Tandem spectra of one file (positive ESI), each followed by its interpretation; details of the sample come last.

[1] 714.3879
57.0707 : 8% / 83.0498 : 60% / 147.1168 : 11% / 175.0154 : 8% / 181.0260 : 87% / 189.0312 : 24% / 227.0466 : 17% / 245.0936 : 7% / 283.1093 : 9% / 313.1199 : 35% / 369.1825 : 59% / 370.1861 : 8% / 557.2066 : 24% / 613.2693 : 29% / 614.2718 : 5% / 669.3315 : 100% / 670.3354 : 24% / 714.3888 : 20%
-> Precursor loses C2H7N to 669.3315. Fragments with one fitting formula: 147.1168 C11H15+, 57.0707 C4H9+. No confident formula. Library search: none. RT 1.8 min.

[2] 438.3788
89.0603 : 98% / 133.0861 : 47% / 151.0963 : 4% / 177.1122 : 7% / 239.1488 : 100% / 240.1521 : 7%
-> Ion C23H52NO6+, likely [M+NH4]+ of C23H48O6; structure open. Likely class: Organooxygen compounds. RT 1.8 min.
Candidates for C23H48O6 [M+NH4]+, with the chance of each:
- 2-[2-[2-[2-(2-tridecoxyethoxy)ethoxy]ethoxy]ethoxy]ethanol, CCCCCCCCCCCCCOCCOCCOCCOCCOCCO: 0.20
- CCCCCCCCCCCC(C)OCCOCCOCCOCCOCCO (in silico): 0.11
- something else: 0.69
Peak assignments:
- 239.1488 C10H23O6+
- 151.0963 C6H15O4+

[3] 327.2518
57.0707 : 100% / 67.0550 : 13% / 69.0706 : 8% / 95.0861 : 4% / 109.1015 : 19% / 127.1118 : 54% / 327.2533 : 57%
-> Tentative composition C19H35O4+. RT 1.7 min.
Peak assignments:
- 327.2533 precursor
- 127.1118 C8H15O+
- 109.1015 C8H13+
- 95.0861 C7H11+
- 69.0706 C5H9+
- 67.0550 C5H7+
- 57.0707 C4H9+

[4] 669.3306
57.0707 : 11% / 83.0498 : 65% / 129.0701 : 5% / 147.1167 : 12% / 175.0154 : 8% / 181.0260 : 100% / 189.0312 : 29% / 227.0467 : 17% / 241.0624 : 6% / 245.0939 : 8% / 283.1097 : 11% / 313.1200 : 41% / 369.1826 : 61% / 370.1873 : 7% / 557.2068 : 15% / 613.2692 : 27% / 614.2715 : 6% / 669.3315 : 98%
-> Ion C34H55O9P2+, likely [M+H]+ of C34H54O9P2; structure open. RT 1.8 min.
Candidates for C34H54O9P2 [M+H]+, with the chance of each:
- COP(=O)(OCC1(CO)COP(=O)(Oc2ccc(C(C)(C)C)cc2C(C)(C)C)OC1)Oc1ccc(C(C)(C)C)cc1C(C)(C)C (in silico): 0.19
- something else: 0.81
Peak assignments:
- 669.3315 precursor
- 613.2692 C30H47O9P2+ (C4H8 lost)
- 557.2068 C26H39O9P2+
- 369.1826 C19H30O5P+
- 313.1200 C15H22O5P+
- 283.1097 C14H20O4P+
- 245.0939 C11H18O4P+
- 241.0624 C11H14O4P+
- 227.0467 C10H12O4P+
- 189.0312 C7H10O4P+
- 181.0260 C5H10O5P+
- 175.0154 C6H8O4P+
- 147.1167 C11H15+
- 129.0701 C10H9+
- 83.0498 C5H7O+
- 57.0707 C4H9+

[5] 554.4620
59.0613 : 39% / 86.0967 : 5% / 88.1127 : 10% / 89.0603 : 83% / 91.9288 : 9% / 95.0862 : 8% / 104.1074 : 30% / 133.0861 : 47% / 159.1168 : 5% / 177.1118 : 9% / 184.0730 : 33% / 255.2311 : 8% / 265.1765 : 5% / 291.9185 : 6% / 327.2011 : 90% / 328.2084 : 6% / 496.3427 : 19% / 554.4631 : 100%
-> Fragments with one fitting formula: 159.1168 C12H15+, 104.1074 C5H14NO+, 95.0862 C7H11+, 89.0603 C4H9O2+, 88.1127 C5H14N+, 86.0967 C5H12N+, 59.0613 C2H7N2+. Often a marker: 104.1074 (choline), 89.0603 (polyethylene glycol unit); isomers are possible. No confident formula. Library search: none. RT 1.7 min.

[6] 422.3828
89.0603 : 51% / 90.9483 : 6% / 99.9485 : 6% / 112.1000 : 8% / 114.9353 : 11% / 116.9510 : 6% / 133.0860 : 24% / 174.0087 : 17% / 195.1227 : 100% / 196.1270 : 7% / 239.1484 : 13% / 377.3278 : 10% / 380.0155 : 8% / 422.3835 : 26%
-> Ion C23H52NO5+, likely [M+NH4]+ of C23H48O5; structure open. RT 1.9 min.
Candidates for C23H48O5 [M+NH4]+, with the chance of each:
- 2-[2-[2-(2-pentadecoxyethoxy)ethoxy]ethoxy]ethanol, CCCCCCCCCCCCCCCOCCOCCOCCOCCO: 0.23
- something else: 0.77
Peak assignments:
- 422.3835 precursor
- 377.3278 C21H45O5+ (C2H7N lost)
- 195.1227 C8H19O5+

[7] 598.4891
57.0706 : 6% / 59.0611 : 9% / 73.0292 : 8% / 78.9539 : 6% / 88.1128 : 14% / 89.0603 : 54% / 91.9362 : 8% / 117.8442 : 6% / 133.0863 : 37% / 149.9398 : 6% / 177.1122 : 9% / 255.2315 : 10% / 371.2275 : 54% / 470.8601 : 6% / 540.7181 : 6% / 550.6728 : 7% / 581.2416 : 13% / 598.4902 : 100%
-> Tentative composition C31H68NO9+. RT 1.7 min.
Peak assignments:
- 598.4902 precursor
- 371.2275 C16H35O9+
- 255.2315 C16H31O2+
- 73.0292 C3H5O2+
- 57.0706 C4H9+

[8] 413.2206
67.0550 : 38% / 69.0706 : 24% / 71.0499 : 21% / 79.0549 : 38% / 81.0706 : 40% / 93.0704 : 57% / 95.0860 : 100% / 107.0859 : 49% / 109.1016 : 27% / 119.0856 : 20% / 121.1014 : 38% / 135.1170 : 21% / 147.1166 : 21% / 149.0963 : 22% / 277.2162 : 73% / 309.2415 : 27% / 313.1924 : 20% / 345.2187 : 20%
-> Fragments with one fitting formula: 135.1170 C10H15+, 121.1014 C9H13+, 119.0856 C9H11+, 109.1016 C8H13+, 107.0859 C8H11+, 95.0860 C7H11+, 93.0704 C7H9+, 81.0706 C6H9+, 79.0549 C6H7+, 71.0499 C4H7O+, 69.0706 C5H9+, 67.0550 C5H7+. No confident formula. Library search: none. RT 1.7 min.

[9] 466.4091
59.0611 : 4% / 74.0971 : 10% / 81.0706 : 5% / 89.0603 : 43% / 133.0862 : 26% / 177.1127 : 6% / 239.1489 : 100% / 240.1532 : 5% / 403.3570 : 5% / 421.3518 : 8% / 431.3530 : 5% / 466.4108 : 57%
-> Ion C25H56NO6+, likely [M+NH4]+ of C25H52O6; structure open. RT 1.8 min.
Candidates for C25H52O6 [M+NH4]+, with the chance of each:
- CCCCCCCCCCCCCCCOCCOCCOCCOCCOCCO: 0.29
- CCCCCCCCCCCCCC(C)OCCOCCOCCOCCOCCO (in silico): 0.06
- something else: 0.65
Peak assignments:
- 466.4108 precursor
- 421.3518 C23H49O6+ (C2H7N lost)
- 239.1489 C10H23O6+
- 81.0706 C6H9+

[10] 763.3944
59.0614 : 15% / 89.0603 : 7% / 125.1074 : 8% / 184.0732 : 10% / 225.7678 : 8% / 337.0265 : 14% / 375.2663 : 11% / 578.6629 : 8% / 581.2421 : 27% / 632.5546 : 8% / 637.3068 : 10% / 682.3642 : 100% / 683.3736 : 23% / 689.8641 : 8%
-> Fragments with one fitting formula: 125.1074 C7H13N2+, 89.0603 C4H9O2+, 59.0614 C2H7N2+. No confident formula. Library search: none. RT 1.8 min.

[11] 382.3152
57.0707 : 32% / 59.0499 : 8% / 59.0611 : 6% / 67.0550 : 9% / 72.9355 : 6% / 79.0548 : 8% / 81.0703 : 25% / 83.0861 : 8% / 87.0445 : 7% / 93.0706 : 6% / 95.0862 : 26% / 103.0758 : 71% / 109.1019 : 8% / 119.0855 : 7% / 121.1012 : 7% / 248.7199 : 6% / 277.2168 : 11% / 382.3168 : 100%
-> Fragments with one fitting formula: 121.1012 C9H13+, 119.0855 C9H11+, 109.1019 C8H13+, 95.0862 C7H11+, 93.0706 C7H9+, 87.0445 C4H7O2+, 83.0861 C6H11+, 81.0703 C6H9+, 79.0548 C6H7+, 67.0550 C5H7+, 59.0611 C2H7N2+, 59.0499 C3H7O+, 57.0707 C4H9+. No confident formula. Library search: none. RT 1.8 min.

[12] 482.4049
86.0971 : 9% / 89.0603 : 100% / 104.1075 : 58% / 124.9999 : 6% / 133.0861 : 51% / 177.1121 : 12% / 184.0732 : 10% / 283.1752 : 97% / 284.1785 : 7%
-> Tentative composition C25H56NO7+. RT 1.8 min.
Peak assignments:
- 283.1752 C12H27O7+

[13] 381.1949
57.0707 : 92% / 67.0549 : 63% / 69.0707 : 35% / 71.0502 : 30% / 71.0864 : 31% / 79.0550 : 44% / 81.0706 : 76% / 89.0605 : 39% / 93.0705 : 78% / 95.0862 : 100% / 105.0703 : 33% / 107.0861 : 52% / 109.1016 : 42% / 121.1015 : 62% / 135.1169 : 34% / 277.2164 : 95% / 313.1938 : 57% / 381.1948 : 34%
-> Fragments with one fitting formula: 135.1169 C10H15+, 121.1015 C9H13+, 109.1016 C8H13+, 107.0861 C8H11+, 105.0703 C8H9+, 95.0862 C7H11+, 93.0705 C7H9+, 89.0605 C4H9O2+, 81.0706 C6H9+, 79.0550 C6H7+, 71.0864 C5H11+, 71.0502 C4H7O+, 69.0707 C5H9+, 67.0549 C5H7+, 57.0707 C4H9+. Often a marker: 89.0605 (polyethylene glycol unit); isomers are possible. No confident formula. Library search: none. RT 1.8 min.

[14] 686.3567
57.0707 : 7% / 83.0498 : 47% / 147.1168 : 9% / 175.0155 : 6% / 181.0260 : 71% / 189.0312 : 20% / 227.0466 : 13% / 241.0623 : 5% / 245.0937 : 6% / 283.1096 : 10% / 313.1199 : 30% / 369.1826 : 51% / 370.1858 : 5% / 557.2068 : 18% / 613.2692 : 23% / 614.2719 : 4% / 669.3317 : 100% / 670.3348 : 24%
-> Ion C34H58NO9P2+, likely [M+NH4]+ of C34H54O9P2; structure open. RT 1.8 min.
Peak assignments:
- 669.3317 C34H55O9P2+ (NH3 lost)
- 613.2692 C30H47O9P2+ (C4H11N lost)
- 557.2068 C26H39O9P2+
- 369.1826 C19H30O5P+
- 313.1199 C15H22O5P+
- 283.1096 C14H20O4P+
- 245.0937 C11H18O4P+
- 241.0623 C11H14O4P+
- 227.0466 C10H12O4P+
- 189.0312 C7H10O4P+
- 181.0260 C5H10O5P+
- 175.0155 C6H8O4P+
- 147.1168 C11H15+
- 83.0498 C5H7O+
- 57.0707 C4H9+

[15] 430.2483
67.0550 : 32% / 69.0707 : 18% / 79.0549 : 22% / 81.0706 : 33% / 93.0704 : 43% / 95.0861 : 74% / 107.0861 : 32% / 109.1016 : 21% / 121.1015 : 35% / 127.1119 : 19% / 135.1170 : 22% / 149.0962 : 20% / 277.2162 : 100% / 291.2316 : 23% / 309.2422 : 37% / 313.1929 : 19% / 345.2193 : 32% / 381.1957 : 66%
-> Fragments with one fitting formula: 135.1170 C10H15+, 121.1015 C9H13+, 109.1016 C8H13+, 107.0861 C8H11+, 95.0861 C7H11+, 93.0704 C7H9+, 81.0706 C6H9+, 79.0549 C6H7+, 69.0707 C5H9+, 67.0550 C5H7+. Formula candidates: C27H32N3O2+, score 0.28. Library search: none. RT 1.8 min.

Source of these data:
Organism or sample type: Homo sapiens
Sample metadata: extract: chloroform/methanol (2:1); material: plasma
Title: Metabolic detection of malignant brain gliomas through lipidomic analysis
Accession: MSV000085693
